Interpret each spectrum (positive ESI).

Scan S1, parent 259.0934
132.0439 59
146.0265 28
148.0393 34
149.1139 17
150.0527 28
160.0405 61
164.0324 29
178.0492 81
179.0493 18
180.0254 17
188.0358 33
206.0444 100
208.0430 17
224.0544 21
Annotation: Composition C10H15N2O6+; not identified further. A better scan would help confirm this. It comes off at 96 s.

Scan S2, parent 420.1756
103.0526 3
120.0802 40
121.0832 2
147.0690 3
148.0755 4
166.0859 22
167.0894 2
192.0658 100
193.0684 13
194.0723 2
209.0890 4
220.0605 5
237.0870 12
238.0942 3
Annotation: Small ions: 120.0802 C8H10N+. Formula candidates: C20H26N3O7+ (94% of fragment height). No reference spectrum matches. It comes off at 65 s.

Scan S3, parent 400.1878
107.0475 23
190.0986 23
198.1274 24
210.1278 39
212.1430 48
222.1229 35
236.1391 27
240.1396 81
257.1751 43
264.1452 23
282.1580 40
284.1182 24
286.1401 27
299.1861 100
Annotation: Formula candidates: C21H26N3O5+ (96% of fragment height). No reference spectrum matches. It comes off at 273 s.

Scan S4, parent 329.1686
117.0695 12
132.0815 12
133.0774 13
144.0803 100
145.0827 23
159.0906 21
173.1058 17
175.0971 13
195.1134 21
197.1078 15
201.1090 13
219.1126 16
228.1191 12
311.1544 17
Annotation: Small ions: 144.0803 C10H10N+, 132.0815 C9H10N+, 117.0695 C9H9+. Formula: undetermined. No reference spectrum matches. It comes off at 217 s.

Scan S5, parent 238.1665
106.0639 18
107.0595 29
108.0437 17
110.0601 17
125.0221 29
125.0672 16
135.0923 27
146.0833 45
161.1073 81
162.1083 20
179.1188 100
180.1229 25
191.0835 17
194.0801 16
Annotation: Tentative composition C11H20N5O+. Estimated probability 0.58. It comes off at 218 s.
Assigned peaks: m/z 106.0639 C7H8N+; m/z 107.0595 C6H7N2+; m/z 108.0437 C6H6NO+; m/z 110.0601 C6H8NO+; m/z 135.0923 C8H11N2+; m/z 146.0833 C9H10N2+•; m/z 161.1073 C10H13N2+ (loss of CH7N3O); m/z 179.1188 C10H15N2O+ (loss of CH5N3)
Ranked candidates for C11H19N5O [M+H]+: Argvalin, CC(C)c1ncc(CCCN=C(N)N)[nH]c1=O 0.43; none of these 0.57

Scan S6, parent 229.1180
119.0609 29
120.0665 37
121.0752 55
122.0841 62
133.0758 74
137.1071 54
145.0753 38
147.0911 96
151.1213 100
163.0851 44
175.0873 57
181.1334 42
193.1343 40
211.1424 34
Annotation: Ion C10H17N2O4+, likely [M+H]+ of C10H16N2O4; structure open. Class: Diazines. Estimated probability 0.95. It comes off at 58 s.
Assigned peaks: m/z 119.0609 C7H7N2+; m/z 120.0665 C4H10NO3+; m/z 121.0752 C7H9N2+; m/z 122.0841 C7H10N2+•; m/z 133.0758 C8H9N2+ (loss of C2H8O4); m/z 137.1071 C8H13N2+ (loss of C2H4O4); m/z 145.0753 C9H9N2+ (loss of CH8O4); m/z 147.0911 C9H11N2+ (loss of CH6O4); m/z 175.0873 C10H11N2O+ (loss of 3 H2O)
Ranked candidates for C10H16N2O4 [M+H]+: 1-(5,6-dimethylpyrazin-2-yl)butane-1,2,3,4-tetrol, Cc1ncc(C(O)C(O)C(O)CO)nc1C 0.11; 1-(5-ethylpyrazin-2-yl)butane-1,2,3,4-tetrol, CCc1cnc(C(O)C(O)C(O)CO)cn1 0.05; none of these 0.84

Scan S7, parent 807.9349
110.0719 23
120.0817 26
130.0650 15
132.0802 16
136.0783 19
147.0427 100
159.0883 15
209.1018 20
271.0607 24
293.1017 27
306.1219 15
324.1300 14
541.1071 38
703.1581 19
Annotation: Small ions: 132.0802 C9H10N+, 130.0650 C9H8N+, 120.0817 C8H10N+. Formula: undetermined. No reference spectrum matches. It comes off at 337 s.

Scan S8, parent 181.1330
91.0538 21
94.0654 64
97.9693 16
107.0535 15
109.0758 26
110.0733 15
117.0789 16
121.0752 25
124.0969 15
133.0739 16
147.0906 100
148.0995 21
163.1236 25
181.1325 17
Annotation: Ion C10H17N2O+, likely [M+H]+ of C10H16N2O; structure open. Estimated probability 0.83. It comes off at 127 s.
Assigned peaks: m/z 91.0538 C7H7+ (loss of C3H10N2O); m/z 94.0654 C6H8N+ (loss of C4H9NO); m/z 109.0758 C6H9N2+ (loss of C4H8O); m/z 121.0752 C7H9N2+ (loss of C3H8O); m/z 147.0906 C9H11N2+ (loss of CH6O); m/z 148.0995 C9H12N2+•; m/z 163.1236 C10H15N2+ (loss of H2O); m/z 181.1325 C10H17N2O+ (precursor)

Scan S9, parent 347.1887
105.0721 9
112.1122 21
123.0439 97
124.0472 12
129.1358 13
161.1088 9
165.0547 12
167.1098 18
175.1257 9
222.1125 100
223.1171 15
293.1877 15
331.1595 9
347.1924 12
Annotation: Small ions: 112.1122 C7H14N+. Formula: undetermined. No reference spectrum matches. It comes off at 236 s.

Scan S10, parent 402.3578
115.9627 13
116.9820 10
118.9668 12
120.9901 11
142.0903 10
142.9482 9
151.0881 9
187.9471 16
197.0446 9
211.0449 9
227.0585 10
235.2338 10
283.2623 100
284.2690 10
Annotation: Tentative composition C23H48NO4+. Estimated probability 0.69. It comes off at 534 s.
Assigned peaks: m/z 283.2623 C18H35O2+

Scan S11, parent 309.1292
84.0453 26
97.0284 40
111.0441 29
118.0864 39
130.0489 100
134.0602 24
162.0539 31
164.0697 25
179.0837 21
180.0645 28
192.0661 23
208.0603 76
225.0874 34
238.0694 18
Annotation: [M+H]+ of C11H20N2O8; best candidate, uncertain: NC(=O)CCC(NCC(=O)C(O)C(O)C(O)CO)C(=O)O. Estimated probability 0.51. It comes off at 21 s.
Assigned peaks: m/z 84.0453 C4H6NO+; m/z 97.0284 C5H5O2+; m/z 111.0441 C6H7O2+; m/z 118.0864 C5H12NO2+; m/z 130.0489 C5H8NO3+; m/z 134.0602 C8H8NO+; m/z 162.0539 C9H8NO2+; m/z 164.0697 C9H10NO2+; m/z 180.0645 C9H10NO3+; m/z 192.0661 C10H10NO3+; m/z 208.0603 C10H10NO4+; m/z 225.0874 C10H13N2O4+ (loss of CH8O4); m/z 238.0694 C11H12NO5+ (loss of H9NO3)
Ranked candidates for C11H20N2O8 [M+H]+: NC(=O)CCC(NCC(=O)C(O)C(O)C(O)CO)C(=O)O 0.51; none of these 0.49

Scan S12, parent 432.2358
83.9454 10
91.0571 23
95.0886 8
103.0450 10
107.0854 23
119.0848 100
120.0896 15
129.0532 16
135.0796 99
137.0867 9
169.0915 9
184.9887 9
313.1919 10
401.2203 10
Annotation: Tentative composition C22H35NNaO6+. Estimated probability 0.57. It comes off at 476 s.
Assigned peaks: m/z 107.0854 C8H11+; m/z 119.0848 C9H11+; m/z 129.0532 C4H10NaO3+; m/z 135.0796 C9H11O+

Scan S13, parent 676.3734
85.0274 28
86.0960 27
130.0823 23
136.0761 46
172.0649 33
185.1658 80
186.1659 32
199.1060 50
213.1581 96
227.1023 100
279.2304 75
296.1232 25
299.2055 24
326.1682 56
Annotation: Small ions: 136.0761 C8H10NO+, 86.0960 C5H12N+. Formula: undetermined. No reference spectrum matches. It comes off at 343 s.

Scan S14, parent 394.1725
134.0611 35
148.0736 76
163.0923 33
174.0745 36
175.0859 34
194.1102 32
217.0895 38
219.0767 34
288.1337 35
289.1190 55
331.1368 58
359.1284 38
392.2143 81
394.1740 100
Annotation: Tentative composition C17H24N5O6+. A better scan would help confirm this. Estimated probability 0.83. It comes off at 233 s.
Assigned peaks: m/z 134.0611 C8H8NO+; m/z 175.0859 C10H11N2O+; m/z 219.0767 C11H11N2O3+; m/z 288.1337 C15H18N3O3+; m/z 289.1190 C15H17N2O4+; m/z 394.1740 C17H24N5O6+ (precursor)

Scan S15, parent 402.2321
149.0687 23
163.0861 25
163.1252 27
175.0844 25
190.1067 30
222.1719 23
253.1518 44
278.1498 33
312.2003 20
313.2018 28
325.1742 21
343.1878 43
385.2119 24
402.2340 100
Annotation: Tentative composition C17H32N5O6+. A better scan would help confirm this. Estimated probability 0.72. It comes off at 116 s.
Assigned peaks: m/z 163.0861 C9H11N2O+; m/z 190.1067 C8H16NO4+; m/z 222.1719 C11H20N5+; m/z 278.1498 C14H20N3O3+; m/z 313.2018 C15H27N3O4+•; m/z 325.1742 C16H25N2O5+ (loss of CH7N3O); m/z 343.1878 C16H27N2O6+ (loss of CH5N3); m/z 402.2340 C17H32N5O6+ (precursor)

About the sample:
Organism or sample type: Solanum tuberosum
MS platform: maXis Impact
Study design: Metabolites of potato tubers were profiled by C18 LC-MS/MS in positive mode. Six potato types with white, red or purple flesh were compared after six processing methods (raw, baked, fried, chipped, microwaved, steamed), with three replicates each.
Material: potato tuber
Treatment: Fries
Method: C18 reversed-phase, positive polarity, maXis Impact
Strain: Mountain Rose
Flesh color: Red
Data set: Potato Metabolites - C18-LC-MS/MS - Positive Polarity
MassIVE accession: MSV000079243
